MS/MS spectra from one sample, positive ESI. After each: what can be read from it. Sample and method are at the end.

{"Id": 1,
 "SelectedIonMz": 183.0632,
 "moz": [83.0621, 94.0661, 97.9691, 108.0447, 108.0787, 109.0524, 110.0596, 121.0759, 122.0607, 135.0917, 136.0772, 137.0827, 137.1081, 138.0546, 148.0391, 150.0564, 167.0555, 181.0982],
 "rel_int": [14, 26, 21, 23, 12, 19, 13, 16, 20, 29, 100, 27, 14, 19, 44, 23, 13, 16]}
Low-mass fragments fit 108.0447 C6H6NO+. Formula: undetermined. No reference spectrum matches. Retention 0.5 min.

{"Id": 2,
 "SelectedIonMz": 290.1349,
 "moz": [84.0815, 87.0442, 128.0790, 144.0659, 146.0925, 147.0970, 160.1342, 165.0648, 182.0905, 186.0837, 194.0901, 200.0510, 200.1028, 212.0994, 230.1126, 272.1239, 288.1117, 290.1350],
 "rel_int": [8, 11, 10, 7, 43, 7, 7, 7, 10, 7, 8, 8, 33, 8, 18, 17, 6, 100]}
Tentative composition C11H20N3O6+. The call may need more than this one scan. Retention 0.3 min.
Peak assignments: 290.1350 C11H20N3O6+ (precursor); 200.1028 C8H14N3O3+ (loss of C3H6O3); 160.1342 C8H18NO2+ (loss of C3H2N2O4); 146.0925 C5H12N3O2+ (loss of C6H8O4); 144.0659 C6H10NO3+ (loss of C5H10N2O3); 87.0442 C4H7O2+; 84.0815 C5H10N+

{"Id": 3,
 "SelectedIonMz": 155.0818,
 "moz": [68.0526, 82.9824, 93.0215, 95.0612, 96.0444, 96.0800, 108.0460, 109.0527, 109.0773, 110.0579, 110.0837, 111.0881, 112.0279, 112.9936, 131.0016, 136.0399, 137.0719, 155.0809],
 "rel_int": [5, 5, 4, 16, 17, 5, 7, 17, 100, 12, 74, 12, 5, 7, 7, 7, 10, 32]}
Ion C7H11N2O2+, likely [M+H]+ of C7H10N2O2; structure open. A better scan would help confirm this. Retention 0.3 min.
Peak assignments: 155.0809 C7H11N2O2+ (precursor); 137.0719 C7H9N2O+ (loss of H2O); 109.0773 C6H9N2+ (loss of CH2O2); 109.0527 C6H7NO+•; 96.0444 C5H6NO+ (loss of C2H5NO); 95.0612 C5H7N2+ (loss of C2H4O2)
Possible structures for C7H10N2O2 [M+H]+ (probability): 3-(1-methylimidazol-4-yl)propanoic acid, Cn1cnc(CCC(=O)O)c1 0.20; other 0.80

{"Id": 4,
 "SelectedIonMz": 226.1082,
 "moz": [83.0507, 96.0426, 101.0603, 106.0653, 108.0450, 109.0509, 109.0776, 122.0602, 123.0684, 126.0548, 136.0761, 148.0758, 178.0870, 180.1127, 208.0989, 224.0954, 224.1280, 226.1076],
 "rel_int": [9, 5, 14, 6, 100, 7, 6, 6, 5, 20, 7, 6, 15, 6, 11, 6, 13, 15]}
Ion C11H16NO4+, likely [M+H]+ of C11H15NO4; structure open. Retention 0.4 min.
Peak assignments: 226.1076 C11H16NO4+ (precursor); 178.0870 C10H12NO2+ (loss of CH4O2); 148.0758 C9H10NO+ (loss of C2H6O3); 136.0761 C8H10NO+ (loss of C3H6O3); 126.0548 C6H8NO2+ (loss of C5H8O2); 122.0602 C7H8NO+ (loss of C4H8O3); 108.0450 C6H6NO+ (loss of C5H10O3); 106.0653 C7H8N+ (loss of C4H8O4); 101.0603 C5H9O2+ (loss of C6H7NO2)

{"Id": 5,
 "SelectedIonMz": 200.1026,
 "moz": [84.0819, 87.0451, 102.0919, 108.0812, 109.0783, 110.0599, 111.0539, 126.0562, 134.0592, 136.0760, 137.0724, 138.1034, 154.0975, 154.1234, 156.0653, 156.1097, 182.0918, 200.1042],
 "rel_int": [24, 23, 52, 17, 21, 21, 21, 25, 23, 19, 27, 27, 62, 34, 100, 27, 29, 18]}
Tentative composition C8H14N3O3+. The call may need more than this one scan. Retention 0.4 min.
Peak assignments: 200.1042 C8H14N3O3+ (precursor); 156.0653 C7H10NO3+ (loss of CH4N2); 154.0975 C7H12N3O+ (loss of CH2O2); 138.1034 C7H12N3+ (loss of CH2O3); 137.0724 C7H9N2O+ (loss of CH5NO2); 126.0562 C6H8NO2+ (loss of C2H6N2O); 110.0599 C6H8NO+ (loss of C2H6N2O2); 108.0812 C7H10N+ (loss of CH4N2O3); 102.0919 C5H12NO+ (loss of C3H2N2O2); 87.0451 C4H7O2+ (loss of C4H7N3O); 84.0819 C5H10N+ (loss of C3H4N2O3)

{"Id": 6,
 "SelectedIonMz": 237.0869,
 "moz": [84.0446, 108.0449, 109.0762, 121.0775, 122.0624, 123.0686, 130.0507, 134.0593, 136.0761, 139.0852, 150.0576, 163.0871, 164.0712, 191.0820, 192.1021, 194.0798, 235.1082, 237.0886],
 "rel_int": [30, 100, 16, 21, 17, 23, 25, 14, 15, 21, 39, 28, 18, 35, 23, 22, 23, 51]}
Tentative composition C11H13N2O4+. Retention 0.4 min.
Peak assignments: 237.0886 C11H13N2O4+ (precursor); 191.0820 C10H11N2O2+ (loss of CH2O2); 164.0712 C9H10NO2+ (loss of C2H3NO2); 163.0871 C9H11N2O+ (loss of C2H2O3); 136.0761 C8H10NO+ (loss of C3H3NO3); 130.0507 C5H8NO3+ (loss of C6H5NO); 123.0686 C7H9NO+•; 109.0762 C6H9N2+ (loss of C5H4O4); 108.0449 C6H6NO+ (loss of C5H7NO3); 84.0446 C4H6NO+ (loss of C7H7NO3)

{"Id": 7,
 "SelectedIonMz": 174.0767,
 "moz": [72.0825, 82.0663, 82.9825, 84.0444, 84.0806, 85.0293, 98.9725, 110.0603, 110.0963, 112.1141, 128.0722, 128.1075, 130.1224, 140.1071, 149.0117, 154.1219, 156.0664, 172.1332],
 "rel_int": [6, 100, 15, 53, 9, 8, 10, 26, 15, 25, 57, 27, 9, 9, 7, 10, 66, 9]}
Tentative composition C7H12NO4+. The call may need more than this one scan. Retention 0.4 min.
Peak assignments: 156.0664 C7H10NO3+ (loss of H2O); 110.0603 C6H8NO+ (loss of CH2O2 + H2O); 85.0293 C4H5O2+ (loss of C3H7NO2); 84.0806 C5H10N+ (loss of C2H2O4); 84.0444 C4H6NO+ (loss of C3H6O3); 82.0663 C5H8N+ (loss of C2H4O4)

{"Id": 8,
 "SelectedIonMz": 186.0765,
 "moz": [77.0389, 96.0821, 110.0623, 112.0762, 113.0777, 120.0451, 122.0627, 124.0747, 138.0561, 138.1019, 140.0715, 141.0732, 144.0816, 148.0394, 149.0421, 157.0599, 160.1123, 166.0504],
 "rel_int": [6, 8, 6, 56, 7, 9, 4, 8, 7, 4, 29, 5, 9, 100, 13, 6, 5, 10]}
Ion C8H12NO4+, likely [M+H]+ of C8H11NO4; structure open. Retention 0.5 min.
